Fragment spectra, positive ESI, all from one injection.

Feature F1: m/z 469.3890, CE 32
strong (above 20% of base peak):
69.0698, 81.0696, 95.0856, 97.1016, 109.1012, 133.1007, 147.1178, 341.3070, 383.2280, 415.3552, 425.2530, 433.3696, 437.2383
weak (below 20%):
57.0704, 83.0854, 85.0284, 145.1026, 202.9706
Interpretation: Low-mass fragments fit 109.1012 C8H13+, 97.1016 C7H13+, 95.0856 C7H11+, 85.0284 C4H5O2+, 83.0854 C6H11+, 81.0696 C6H9+, 69.0698 C5H9+, 57.0704 C4H9+. The spectrum may be mixed. Observed at 1002 s.

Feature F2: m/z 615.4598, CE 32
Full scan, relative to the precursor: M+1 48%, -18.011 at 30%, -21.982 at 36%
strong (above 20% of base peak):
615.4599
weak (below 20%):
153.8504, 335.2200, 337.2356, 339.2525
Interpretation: C36H64NaO6+; most likely C36H64O6 as [M+Na]+. No structure assigned. Confidence 0.78. Observed at 1002 s.
Peak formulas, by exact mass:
  335.2200 C18H32NaO4+
  337.2356 C18H34NaO4+
  339.2525 C20H35O4+
  615.4599 C36H64NaO6+ precursor

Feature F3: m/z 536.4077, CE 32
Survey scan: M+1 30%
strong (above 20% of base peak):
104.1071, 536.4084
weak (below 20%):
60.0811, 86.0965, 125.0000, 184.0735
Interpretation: Likely the lipid LPC O-20:1 (C28H58NO6P, [M+H]+). Confidence 0.87. Observed at 1003 s.
Peak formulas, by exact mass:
  60.0811 C3H10N+
  86.0965 C5H12N+
  104.1071 C5H14NO+
  125.0000 C2H6O4P+
  184.0735 C5H15NO4P+
  536.4084 C28H59NO6P+ precursor

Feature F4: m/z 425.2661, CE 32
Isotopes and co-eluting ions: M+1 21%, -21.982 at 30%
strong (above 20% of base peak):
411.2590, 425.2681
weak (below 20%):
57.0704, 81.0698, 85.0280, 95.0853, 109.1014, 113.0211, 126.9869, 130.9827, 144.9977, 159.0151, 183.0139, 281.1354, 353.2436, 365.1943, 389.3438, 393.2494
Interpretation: The ion is C25H38NaO4+. Another ion of the same compound would help confirm this. Observed at 1003 s.

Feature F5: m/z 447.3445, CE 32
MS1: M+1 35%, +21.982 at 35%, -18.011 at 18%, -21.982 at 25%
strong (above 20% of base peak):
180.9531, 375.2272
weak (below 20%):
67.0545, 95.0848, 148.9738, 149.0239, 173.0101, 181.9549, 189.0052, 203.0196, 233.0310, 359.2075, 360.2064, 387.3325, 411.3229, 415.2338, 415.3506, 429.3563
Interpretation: Mass differences fit 2 H2O to 411.3229. Low-mass fragments fit 67.0545 C5H7+. Observed at 1003 s.

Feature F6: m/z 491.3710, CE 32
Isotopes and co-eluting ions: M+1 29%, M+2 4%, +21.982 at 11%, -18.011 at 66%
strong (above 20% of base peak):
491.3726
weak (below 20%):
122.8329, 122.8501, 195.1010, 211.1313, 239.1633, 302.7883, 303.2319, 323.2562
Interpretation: Not annotated. Observed at 1004 s.

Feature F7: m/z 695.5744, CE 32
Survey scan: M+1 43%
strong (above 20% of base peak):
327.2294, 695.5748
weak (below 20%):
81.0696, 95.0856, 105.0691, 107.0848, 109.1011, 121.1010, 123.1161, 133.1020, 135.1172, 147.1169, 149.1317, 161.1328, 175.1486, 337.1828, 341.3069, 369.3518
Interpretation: Likely the lipid CE 20:4 (C47H76O2, [M+Na]+). Confidence 0.78. Observed at 1004 s.
Peak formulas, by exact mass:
  95.0856 C7H11+
  109.1011 C8H13+
  135.1172 C10H15+
  147.1169 C11H15+
  161.1328 C12H17+
  327.2294 C20H32NaO2+
  369.3518 C27H45+
  695.5748 C47H76NaO2+ precursor

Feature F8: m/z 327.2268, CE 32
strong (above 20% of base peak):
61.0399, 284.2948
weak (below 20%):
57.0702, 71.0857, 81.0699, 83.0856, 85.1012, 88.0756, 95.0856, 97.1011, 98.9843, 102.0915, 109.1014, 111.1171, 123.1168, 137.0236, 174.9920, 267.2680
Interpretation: Low-mass fragments fit 109.1014 C8H13+, 97.1011 C7H13+, 95.0856 C7H11+, 85.1012 C6H13+, 71.0857 C5H11+, 57.0702 C4H9+. The spectrum may be mixed. Observed at 1004 s.

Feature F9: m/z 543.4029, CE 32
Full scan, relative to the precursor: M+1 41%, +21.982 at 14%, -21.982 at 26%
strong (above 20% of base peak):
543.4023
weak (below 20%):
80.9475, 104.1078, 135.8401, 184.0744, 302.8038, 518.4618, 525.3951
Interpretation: Tentative composition C32H56NaO5+. Another ion of the same compound would help confirm this. Observed at 1004 s.

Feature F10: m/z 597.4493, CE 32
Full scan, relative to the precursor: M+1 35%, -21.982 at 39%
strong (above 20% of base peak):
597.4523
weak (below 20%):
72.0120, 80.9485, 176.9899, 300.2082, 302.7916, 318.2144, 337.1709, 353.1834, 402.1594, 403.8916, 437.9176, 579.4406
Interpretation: Tentative composition C36H62NaO5+. Another ion of the same compound would help confirm this. Observed at 1004 s.

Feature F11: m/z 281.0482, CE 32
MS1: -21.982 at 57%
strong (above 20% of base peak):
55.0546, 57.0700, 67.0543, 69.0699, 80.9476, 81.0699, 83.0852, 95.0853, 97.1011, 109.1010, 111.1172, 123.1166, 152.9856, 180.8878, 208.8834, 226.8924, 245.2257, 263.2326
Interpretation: Reads as inorganic or metal-containing ion. A better scan would help confirm this. Confidence 0.78. Observed at 1005 s.

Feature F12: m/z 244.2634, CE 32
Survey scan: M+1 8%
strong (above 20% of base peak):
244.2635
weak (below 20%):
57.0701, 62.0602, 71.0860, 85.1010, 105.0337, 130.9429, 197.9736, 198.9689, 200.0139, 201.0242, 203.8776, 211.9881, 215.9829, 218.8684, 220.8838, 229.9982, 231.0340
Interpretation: C15H34NO+; most likely C15H33NO as [M+H]+. No structure assigned. Observed at 1005 s.

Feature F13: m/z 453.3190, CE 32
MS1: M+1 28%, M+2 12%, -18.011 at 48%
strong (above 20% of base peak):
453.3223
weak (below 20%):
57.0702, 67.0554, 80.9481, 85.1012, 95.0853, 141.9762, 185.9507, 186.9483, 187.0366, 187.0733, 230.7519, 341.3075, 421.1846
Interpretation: Low-mass fragments fit 95.0853 C7H11+, 85.1012 C6H13+, 57.0702 C4H9+. Observed at 1005 s.

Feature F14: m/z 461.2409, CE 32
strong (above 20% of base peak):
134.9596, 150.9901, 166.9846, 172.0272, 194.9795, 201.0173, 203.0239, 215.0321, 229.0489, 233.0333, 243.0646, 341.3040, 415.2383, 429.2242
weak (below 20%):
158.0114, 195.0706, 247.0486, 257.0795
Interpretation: Not annotated. The spectrum may be mixed. Observed at 1005 s.

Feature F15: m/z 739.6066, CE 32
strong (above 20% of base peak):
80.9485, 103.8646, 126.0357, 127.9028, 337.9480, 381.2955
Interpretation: Tentative composition C42H84NaO8+. Another ion of the same compound would help confirm this. Some main peaks are unassigned, so the spectrum may be mixed. Observed at 1005 s.

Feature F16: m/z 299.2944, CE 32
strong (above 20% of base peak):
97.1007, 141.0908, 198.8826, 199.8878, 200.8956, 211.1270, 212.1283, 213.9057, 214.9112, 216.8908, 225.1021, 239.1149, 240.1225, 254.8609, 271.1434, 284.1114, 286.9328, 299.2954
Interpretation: C19H39O2+; most likely C19H38O2 as [M+H]+. No structure assigned. The spectrum may be mixed. Observed at 1005 s.

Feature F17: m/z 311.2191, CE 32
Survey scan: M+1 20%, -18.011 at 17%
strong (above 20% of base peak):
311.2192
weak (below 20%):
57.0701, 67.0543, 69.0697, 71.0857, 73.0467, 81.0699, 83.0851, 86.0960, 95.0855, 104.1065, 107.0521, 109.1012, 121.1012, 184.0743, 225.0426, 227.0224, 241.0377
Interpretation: Reads as siloxane background ion. A better scan would help confirm this. Confidence 0.93. Observed at 1006 s.

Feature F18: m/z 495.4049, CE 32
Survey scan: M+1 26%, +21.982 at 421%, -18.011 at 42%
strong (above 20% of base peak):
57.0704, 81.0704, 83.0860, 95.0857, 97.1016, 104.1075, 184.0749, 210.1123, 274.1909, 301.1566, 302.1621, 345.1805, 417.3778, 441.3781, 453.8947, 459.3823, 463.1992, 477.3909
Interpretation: Low-mass fragments fit 104.1075 C5H14NO+, 97.1016 C7H13+, 95.0857 C7H11+, 83.0860 C6H11+, 81.0704 C6H9+, 57.0704 C4H9+. Observed at 1006 s.

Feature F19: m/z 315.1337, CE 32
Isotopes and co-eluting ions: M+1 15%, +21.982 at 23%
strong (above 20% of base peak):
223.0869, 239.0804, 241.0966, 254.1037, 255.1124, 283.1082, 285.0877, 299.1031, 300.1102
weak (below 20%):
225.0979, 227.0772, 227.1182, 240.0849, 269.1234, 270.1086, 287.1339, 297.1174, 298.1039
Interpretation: Mass differences fit CH4O to 283.1082, C2H4O2 to 255.1124. Ranked ion formulas (unconfirmed): C17H19N2O4+ (score 0.93, explains 54%). The first would be C17H18N2O4 as [M+H]+. Under C17H19N2O4+: fragments: 299.1031 C16H15N2O4+, 285.0877 C15H13N2O4+, 283.1082 C16H15N2O3+, 255.1124 C15H15N2O2+, 241.0966 C14H13N2O2+, 227.1182 C14H15N2O+, 223.0869 C14H11N2O+. Observed at 1006 s.

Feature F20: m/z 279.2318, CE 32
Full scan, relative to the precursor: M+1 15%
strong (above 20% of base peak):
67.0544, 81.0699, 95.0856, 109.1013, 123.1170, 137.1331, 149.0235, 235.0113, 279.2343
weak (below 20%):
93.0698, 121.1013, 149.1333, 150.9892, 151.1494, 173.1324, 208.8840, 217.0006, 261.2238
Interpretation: Ranked ion formulas (unconfirmed): C18H31O2+ (score 0.88, explains 59%). Under C18H31O2+: fragment formulas: 149.1333 C11H17+, 137.1331 C10H17+, 123.1170 C9H15+, 121.1013 C9H13+, 109.1013 C8H13+, 95.0856 C7H11+, 93.0698 C7H9+, 81.0699 C6H9+, 67.0544 C5H7+. Observed at 1007 s.

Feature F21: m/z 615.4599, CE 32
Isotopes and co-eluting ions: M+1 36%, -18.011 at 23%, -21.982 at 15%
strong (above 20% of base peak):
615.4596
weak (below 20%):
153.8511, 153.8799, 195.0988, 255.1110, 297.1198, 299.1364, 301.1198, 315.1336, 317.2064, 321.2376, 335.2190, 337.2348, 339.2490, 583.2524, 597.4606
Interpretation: C36H64NaO6+; most likely C36H64O6 as [M+Na]+. No structure assigned. A better scan would help confirm this. Confidence 0.73. Observed at 1007 s.
Peak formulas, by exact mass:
  195.0988 C9H16NaO3+
  335.2190 C18H32NaO4+
  337.2348 C18H34NaO4+
  615.4596 C36H64NaO6+ precursor

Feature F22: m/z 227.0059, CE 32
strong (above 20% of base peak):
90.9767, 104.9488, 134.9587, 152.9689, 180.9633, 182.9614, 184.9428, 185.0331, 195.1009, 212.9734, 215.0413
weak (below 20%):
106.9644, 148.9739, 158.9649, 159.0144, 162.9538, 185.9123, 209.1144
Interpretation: Reads as nickel adduct ion (NiC6H12NO3Na+). Confidence 0.52. The spectrum may be mixed. Observed at 1007 s.

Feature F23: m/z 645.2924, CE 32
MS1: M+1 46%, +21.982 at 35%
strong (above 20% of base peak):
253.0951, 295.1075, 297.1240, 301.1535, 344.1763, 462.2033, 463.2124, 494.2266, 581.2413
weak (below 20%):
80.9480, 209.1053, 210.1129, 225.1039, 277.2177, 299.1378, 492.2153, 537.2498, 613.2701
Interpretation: C35H41N4O8+; most likely C35H40N4O8 as [M+H]+. No structure assigned. Confidence 0.73. Observed at 1007 s.
Peak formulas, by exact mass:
  210.1129 C11H16NO3+
  253.0951 C12H15NO5+•
  295.1075 C17H15N2O3+
  297.1240 C17H17N2O3+
  344.1763 C22H22N3O+
  462.2033 C26H28N3O5+
Ranked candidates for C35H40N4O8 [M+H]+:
  C=CC1=C(C)C(=C(OC)c2[nH]c(C(OC)c3[nH]c(C=C4NC(=O)C(C)=C4C=C)c(C)c3CCC(=O)O)c(CCC(=O)O)c2C)NC1=O 18%
  something else 82%

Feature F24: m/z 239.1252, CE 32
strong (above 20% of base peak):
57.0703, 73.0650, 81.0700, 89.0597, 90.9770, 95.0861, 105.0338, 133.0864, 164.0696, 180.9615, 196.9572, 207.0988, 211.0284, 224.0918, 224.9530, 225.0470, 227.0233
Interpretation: Reads as metal adduct ion. Confidence 0.92. The spectrum may be mixed. Observed at 1008 s.

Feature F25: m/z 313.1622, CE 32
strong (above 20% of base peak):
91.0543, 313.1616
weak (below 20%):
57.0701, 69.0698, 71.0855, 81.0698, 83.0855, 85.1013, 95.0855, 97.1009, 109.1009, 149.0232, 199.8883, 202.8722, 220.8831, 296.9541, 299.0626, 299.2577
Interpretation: Low-mass fragments fit 109.1009 C8H13+, 97.1009 C7H13+, 95.0855 C7H11+, 91.0543 C7H7+, 85.1013 C6H13+, 83.0855 C6H11+, 81.0698 C6H9+, 71.0855 C5H11+, 69.0698 C5H9+, 57.0701 C4H9+. The spectrum may be mixed. Observed at 1008 s.

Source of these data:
Sample origin: Homo sapiens
MS platform: Thermo Q Exactive HF-X Orbitrap
Preparation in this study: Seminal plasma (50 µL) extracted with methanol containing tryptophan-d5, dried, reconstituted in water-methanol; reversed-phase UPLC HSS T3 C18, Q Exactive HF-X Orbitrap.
Material: NIST SRM 1950 blood plasma
Run type: standard
Run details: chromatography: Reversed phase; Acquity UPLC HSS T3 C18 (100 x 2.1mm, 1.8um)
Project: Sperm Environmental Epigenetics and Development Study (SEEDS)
